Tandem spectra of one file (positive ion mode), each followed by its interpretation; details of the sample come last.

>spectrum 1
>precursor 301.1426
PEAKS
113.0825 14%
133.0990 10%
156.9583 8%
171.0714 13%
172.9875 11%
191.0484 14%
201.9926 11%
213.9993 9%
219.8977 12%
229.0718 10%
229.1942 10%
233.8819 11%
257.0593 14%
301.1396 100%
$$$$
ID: Tentative composition C16H22NaO4+. This scan alone may not settle the call. Retention 473 s.

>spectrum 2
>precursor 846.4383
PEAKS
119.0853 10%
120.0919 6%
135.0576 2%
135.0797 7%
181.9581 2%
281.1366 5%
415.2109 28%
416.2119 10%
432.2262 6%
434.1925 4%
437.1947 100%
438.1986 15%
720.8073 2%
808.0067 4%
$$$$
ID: [2M+NH4]+ of C24H30O6; a weak lead is Dimethyldibenzylidene sorbitol, Cc1ccc(C2OC3COC(c4ccc(C)c(C)c4)OC3C(C(O)CO)O2)cc1C or something close to it. This ion alone may not settle the call. Estimated probability 0.68. Retention 371 s.
Annotated peaks: 119.0853 = C9H11+; 135.0797 = C9H11O+; 281.1366 = C15H21O5+; 415.2109 = C24H31O6+; 437.1947 = C26H29O6+

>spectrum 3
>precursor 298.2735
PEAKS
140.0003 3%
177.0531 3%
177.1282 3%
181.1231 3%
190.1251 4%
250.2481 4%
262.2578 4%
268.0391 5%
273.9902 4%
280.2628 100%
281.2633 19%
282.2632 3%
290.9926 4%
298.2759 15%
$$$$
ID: C18H36NO2+; most likely C18H35NO2 as [M+H]+. No structure assigned. Estimated probability 0.83. Retention 377 s.
Candidates for C18H35NO2 [M+H]+, with the chance of each: Cassine, CC(=O)CCCCCCCCCCC1CCC(O)C(C)N1: 0.15; not listed: 0.85
Annotated peaks: 280.2628 = C18H34NO+ loss of H2O; 298.2759 = C18H36NO2+ (precursor)

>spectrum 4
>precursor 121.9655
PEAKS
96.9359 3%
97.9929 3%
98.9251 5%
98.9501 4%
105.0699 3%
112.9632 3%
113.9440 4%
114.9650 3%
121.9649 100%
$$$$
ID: Reads as inorganic or metal-containing ion. This scan alone may not settle the call. Estimated probability 0.63. Retention 459 s.

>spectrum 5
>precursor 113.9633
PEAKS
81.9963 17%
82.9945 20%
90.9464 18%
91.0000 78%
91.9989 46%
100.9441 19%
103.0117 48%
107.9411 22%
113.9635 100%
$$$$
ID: Reads as inorganic or metal-containing ion. This scan alone may not settle the call. Estimated probability 0.63. Retention 462 s.

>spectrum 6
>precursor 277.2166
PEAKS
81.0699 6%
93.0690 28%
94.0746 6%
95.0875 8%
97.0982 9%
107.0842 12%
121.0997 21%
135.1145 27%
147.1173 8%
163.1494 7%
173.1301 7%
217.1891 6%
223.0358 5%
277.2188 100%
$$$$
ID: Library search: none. No formula scored well. Retention 413 s.

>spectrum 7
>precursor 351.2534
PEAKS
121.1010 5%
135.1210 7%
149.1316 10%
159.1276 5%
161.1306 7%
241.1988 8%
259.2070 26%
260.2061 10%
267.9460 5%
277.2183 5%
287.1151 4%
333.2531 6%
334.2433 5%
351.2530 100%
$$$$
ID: C21H35O4+; most likely C21H34O4 as [M+H]+. No structure assigned. Retention 372 s.

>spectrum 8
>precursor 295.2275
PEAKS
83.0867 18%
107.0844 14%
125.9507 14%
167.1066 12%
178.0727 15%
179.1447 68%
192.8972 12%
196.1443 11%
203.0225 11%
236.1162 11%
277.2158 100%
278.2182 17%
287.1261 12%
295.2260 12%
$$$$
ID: C18H31O3+; most likely C18H30O3 as [M+H]+. No structure assigned. Retention 455 s.

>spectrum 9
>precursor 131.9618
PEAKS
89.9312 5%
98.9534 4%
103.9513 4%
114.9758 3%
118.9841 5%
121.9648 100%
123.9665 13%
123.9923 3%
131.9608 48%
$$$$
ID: Reads as inorganic or metal-containing ion. This scan alone may not settle the call. Estimated probability 0.70. Retention 450 s.

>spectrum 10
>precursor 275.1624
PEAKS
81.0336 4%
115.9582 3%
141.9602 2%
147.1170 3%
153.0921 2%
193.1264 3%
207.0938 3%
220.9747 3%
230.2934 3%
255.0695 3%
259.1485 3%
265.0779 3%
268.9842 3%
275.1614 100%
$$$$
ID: Ion formula C15H24NaO3+; adduct and structure open. This ion alone may not settle the call. Retention 431 s.

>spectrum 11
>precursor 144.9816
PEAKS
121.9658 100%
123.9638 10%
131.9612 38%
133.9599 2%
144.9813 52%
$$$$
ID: Reads as inorganic or metal-containing ion. Estimated probability 0.80. Retention 457 s.

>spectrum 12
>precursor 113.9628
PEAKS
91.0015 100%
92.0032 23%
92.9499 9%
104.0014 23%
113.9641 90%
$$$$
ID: Reads as inorganic or metal-containing ion. This scan alone may not settle the call. Estimated probability 0.70. Retention 398 s.

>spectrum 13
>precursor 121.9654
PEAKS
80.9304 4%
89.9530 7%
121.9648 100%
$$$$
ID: Reads as inorganic or metal-containing ion. This scan alone may not settle the call. Estimated probability 0.75. Retention 362 s.

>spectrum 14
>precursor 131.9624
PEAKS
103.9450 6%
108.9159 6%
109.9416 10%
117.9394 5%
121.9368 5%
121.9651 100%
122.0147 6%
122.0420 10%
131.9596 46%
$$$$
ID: Reads as inorganic or metal-containing ion. Estimated probability 0.80. Retention 402 s.

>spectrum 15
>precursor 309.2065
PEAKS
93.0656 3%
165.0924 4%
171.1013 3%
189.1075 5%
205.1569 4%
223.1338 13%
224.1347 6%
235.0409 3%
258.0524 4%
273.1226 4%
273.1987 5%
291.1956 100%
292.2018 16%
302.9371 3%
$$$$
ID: Tentative composition C18H29O4+. Estimated probability 0.89. Retention 392 s.
Annotated peaks: 223.1338 = C13H19O3+ loss of C5H10O; 291.1956 = C18H27O3+ loss of H2O

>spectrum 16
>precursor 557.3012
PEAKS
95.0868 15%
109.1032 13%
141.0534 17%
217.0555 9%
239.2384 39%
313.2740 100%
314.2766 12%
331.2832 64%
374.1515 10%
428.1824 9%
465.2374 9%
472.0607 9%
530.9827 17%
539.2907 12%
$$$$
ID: Tentatively the lipid SQMG 16:0 (C25H48O11S, [M+H]+). Estimated probability 0.66. Retention 432 s.
Annotated peaks: 141.0534 = C7H9O3+; 217.0555 = C5H13O9+; 313.2740 = C19H37O3+; 331.2832 = C19H39O4+; 539.2907 = C25H47O10S+ loss of H2O

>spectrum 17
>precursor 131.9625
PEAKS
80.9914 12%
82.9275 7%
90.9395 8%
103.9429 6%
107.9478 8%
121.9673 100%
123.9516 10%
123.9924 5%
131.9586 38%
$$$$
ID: Reads as inorganic or metal-containing ion. Estimated probability 0.80. Retention 380 s.

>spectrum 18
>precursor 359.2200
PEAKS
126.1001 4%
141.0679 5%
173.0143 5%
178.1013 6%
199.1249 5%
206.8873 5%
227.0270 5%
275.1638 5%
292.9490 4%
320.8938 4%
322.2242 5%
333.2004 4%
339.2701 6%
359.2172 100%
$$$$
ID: Tentative composition C20H32NaO4+. This scan alone may not settle the call. Retention 435 s.

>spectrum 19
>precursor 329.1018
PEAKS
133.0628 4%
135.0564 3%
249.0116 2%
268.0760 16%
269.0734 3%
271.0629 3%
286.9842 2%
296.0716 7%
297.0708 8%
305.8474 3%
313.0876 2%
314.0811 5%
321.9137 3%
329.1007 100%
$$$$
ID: Tentative composition C18H17O6+. Retention 368 s.

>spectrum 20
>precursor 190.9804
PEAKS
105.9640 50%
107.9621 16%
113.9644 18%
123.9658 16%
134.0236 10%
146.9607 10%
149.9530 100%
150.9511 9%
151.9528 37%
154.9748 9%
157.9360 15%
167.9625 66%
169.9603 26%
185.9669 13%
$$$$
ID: Reads as inorganic or metal-containing ion. Estimated probability 0.80. Retention 401 s.

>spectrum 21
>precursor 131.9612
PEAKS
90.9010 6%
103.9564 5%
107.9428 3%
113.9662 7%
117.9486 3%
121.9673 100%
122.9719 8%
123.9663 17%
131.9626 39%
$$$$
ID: Reads as inorganic or metal-containing ion. This scan alone may not settle the call. Estimated probability 0.63. Retention 482 s.

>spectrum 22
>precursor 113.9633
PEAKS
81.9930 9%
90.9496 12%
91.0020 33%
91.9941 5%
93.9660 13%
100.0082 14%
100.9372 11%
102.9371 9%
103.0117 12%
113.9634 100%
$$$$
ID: Reads as inorganic or metal-containing ion. This scan alone may not settle the call. Estimated probability 0.68. Retention 428 s.

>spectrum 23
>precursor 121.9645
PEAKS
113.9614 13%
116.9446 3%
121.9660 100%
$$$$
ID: Reads as inorganic or metal-containing ion. This scan alone may not settle the call. Estimated probability 0.76. Retention 393 s.

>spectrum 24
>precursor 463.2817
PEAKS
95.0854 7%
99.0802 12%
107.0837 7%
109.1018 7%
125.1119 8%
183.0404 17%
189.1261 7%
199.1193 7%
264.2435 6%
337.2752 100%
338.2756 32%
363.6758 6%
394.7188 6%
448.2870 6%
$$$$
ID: Likely CCCCCC=CCC=CCCCCCCCC(=O)OCC(O)COP(=O)(O)OCC or a close isomer (C23H43O7P, [M+H]+). Class: Glycerophospholipids. Estimated probability 0.72. Retention 481 s.
Candidates for C23H43O7P [M+H]+, with the chance of each: CCCCCC=CCC=CCCCCCCCC(=O)OCC(O)COP(=O)(O)OCC: 0.72; not listed: 0.28
Annotated peaks: 95.0854 = C7H11+; 99.0802 = C6H11O+; 109.1018 = C8H13+; 183.0404 = C5H12O5P+; 189.1261 = C13H17O+; 337.2752 = C21H37O3+

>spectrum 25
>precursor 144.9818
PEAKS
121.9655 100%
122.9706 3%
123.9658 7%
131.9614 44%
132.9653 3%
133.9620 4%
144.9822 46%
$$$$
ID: Reads as inorganic or metal-containing ion. Estimated probability 0.80. Retention 413 s.

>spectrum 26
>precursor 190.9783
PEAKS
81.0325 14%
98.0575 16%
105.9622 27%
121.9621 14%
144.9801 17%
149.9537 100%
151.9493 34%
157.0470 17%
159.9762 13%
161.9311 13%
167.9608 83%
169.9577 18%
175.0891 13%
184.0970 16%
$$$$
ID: Reads as inorganic or metal-containing ion. Estimated probability 0.80. Retention 465 s.

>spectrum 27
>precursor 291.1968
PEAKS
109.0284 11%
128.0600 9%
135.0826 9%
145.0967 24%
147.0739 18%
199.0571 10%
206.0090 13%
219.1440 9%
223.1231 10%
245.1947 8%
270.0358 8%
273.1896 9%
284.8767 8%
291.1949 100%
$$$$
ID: Tentative composition C18H27O3+. This scan alone may not settle the call. Retention 391 s.

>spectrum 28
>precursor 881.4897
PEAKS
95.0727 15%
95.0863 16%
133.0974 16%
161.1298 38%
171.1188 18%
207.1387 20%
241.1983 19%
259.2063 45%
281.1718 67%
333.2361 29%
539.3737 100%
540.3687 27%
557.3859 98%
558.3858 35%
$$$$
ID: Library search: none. No formula scored well. Mass differences fit C12H20O10 to 557.3859. Retention 425 s.

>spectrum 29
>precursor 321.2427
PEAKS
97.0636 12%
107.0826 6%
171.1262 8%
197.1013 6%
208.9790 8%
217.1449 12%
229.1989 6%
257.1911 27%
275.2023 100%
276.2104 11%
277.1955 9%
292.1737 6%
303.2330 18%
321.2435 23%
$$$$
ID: C20H33O3+; most likely C20H32O3 as [M+H]+. No structure assigned. Retention 464 s.

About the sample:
Source: Citrus sinensis
Instrument: maXis 4G
Study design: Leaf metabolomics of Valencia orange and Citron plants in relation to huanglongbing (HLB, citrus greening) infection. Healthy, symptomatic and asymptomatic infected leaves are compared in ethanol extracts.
Strain: Valencia orange
Extract: ethanol
Material: leaf
Dataset: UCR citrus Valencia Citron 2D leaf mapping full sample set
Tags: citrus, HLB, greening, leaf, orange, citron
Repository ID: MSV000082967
